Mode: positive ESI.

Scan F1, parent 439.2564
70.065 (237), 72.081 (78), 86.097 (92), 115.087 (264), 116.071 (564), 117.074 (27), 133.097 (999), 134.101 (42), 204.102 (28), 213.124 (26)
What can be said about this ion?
Fragments with one fitting formula: 116.071 C5H10NO2+, 115.087 C5H11N2O+, 86.097 C5H12N+, 72.081 C4H10N+, 70.065 C4H8N+. Elutes at 1.8 min.

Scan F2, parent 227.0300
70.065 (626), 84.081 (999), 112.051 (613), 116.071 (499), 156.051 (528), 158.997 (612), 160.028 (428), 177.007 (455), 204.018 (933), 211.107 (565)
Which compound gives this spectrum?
Not annotated. Elutes at 0.3 min.

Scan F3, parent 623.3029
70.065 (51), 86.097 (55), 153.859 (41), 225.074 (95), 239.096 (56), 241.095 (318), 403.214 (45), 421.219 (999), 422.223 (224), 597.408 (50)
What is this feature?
Fragments with one fitting formula: 86.097 C5H12N+, 70.065 C4H8N+. Elutes at 1.7 min.

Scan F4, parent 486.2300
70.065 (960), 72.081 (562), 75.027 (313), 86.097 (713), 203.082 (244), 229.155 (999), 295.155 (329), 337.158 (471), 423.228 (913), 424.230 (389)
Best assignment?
Fragments with one fitting formula: 86.097 C5H12N+, 72.081 C4H10N+, 70.065 C4H8N+. Elutes at 2.2 min.

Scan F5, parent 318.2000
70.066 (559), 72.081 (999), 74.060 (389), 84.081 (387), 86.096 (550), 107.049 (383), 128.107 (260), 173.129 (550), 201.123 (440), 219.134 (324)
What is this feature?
Fragments: 201.123 C9H17N2O3+, 173.129 C8H17N2O2+, 86.096 C5H12N+, 74.060 C3H8NO+, 72.081 C4H10N+, 70.066 C4H8N+. Ion formula probably C14H28N3O5+. Estimated probability 0.56. Elutes at 1.5 min.
Candidates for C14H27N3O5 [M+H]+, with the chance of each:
- Ser-Ile-Val, CCC(C)C(NC(=O)C(N)CO)C(=O)NC(C(=O)O)C(C)C (0.22)
- Val-Ser-Ile, CCC(C)C(NC(=O)C(CO)NC(=O)C(N)C(C)C)C(=O)O (0.05)
- Ser-Leu-Val, CC(C)CC(NC(=O)C(N)CO)C(=O)NC(C(=O)O)C(C)C (0.05)
- Val-Ile-Ser, CCC(C)C(NC(=O)C(N)C(C)C)C(=O)NC(CO)C(=O)O (0.04)
- Val-Leu-Ser, CC(C)CC(NC(=O)C(N)C(C)C)C(=O)NC(CO)C(=O)O (0.03)
- other (0.61)

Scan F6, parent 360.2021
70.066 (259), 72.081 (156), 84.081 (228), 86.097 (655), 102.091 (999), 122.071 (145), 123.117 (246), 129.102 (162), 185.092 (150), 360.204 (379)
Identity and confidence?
Fragments with one fitting formula: 123.117 C9H15+, 86.097 C5H12N+, 84.081 C5H10N+, 72.081 C4H10N+, 70.066 C4H8N+. Elutes at 1.4 min.

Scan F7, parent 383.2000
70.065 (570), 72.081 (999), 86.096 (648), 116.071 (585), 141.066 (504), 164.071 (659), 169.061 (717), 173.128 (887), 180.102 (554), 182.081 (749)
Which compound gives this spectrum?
Candidate ion formulas, none certain: C19H31N2O4S+ (92% of fragment height). Fragments with one fitting formula: 116.071 C5H10NO2+, 86.096 C5H12N+, 72.081 C4H10N+, 70.065 C4H8N+. Elutes at 1.9 min.

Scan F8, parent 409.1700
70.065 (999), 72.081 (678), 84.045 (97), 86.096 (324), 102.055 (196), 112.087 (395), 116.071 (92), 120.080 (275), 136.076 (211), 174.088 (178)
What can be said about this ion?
Fragments with one fitting formula: 120.080 C8H10N+, 102.055 C4H8NO2+, 86.096 C5H12N+, 72.081 C4H10N+, 70.065 C4H8N+. Elutes at 1.5 min.

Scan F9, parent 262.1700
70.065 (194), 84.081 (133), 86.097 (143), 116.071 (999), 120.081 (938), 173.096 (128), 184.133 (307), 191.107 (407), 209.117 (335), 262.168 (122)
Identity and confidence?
Fragments with one fitting formula: 86.097 C5H12N+, 84.081 C5H10N+, 70.065 C4H8N+. Elutes at 1.9 min.

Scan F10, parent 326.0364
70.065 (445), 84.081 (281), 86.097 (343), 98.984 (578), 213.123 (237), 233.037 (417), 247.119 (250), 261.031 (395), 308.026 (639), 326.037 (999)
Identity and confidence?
Fragment formulas: 308.026 C11H10N5O2S2+, 70.065 C4H8N+. Ion formula probably C11H12N5O3S2+. Estimated probability 0.56. Elutes at 1.5 min.
Candidates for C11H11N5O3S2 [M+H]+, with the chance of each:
- Urothion, CSc1c(C(O)CO)sc2nc3nc(N)[nH]c(=O)c3nc12 (0.39)
- other (0.61)

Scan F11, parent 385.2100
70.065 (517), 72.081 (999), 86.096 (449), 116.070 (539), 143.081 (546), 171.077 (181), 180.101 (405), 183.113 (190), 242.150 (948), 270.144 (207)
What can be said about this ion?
Fragments with one fitting formula: 116.070 C5H10NO2+, 86.096 C5H12N+, 72.081 C4H10N+, 70.065 C4H8N+. Elutes at 1.5 min.

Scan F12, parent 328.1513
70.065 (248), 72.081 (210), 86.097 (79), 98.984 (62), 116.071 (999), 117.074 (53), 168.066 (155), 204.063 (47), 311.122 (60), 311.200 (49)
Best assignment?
Candidate ion formulas, none certain: C14H22N3O6+ (87% of fragment height). Fragments with one fitting formula: 116.071 C5H10NO2+, 86.097 C5H12N+, 72.081 C4H10N+, 70.065 C4H8N+. Elutes at 2.1 min.

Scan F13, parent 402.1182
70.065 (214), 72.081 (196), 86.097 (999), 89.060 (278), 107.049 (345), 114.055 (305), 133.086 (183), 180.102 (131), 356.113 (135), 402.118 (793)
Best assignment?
Neutral losses: CH2O2 to 356.113. Fragments with one fitting formula: 114.055 C5H8NO2+, 89.060 C4H9O2+, 86.097 C5H12N+, 72.081 C4H10N+, 70.065 C4H8N+. Elutes at 2.2 min.

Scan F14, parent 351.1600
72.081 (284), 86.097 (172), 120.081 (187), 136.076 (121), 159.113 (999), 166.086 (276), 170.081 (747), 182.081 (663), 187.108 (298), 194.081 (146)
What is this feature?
Fragments with one fitting formula: 120.081 C8H10N+, 86.097 C5H12N+, 72.081 C4H10N+. Elutes at 2.1 min.

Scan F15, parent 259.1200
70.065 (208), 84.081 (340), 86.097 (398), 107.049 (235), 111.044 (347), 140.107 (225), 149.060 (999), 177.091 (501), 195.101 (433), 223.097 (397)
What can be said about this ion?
Candidate ion formulas, none certain: C13H15N4O2+ (100% of fragment height). The first would be C13H14N4O2 as [M+H]+. Assuming C13H15N4O2+: fragments: 177.091 C11H13O2+, 149.060 C9H9O2+. Elutes at 1.6 min.

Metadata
Organism: Rattus norvegicus
MS platform: Q Exactive
Material: feces
Study: ONR RatStudy
Accession: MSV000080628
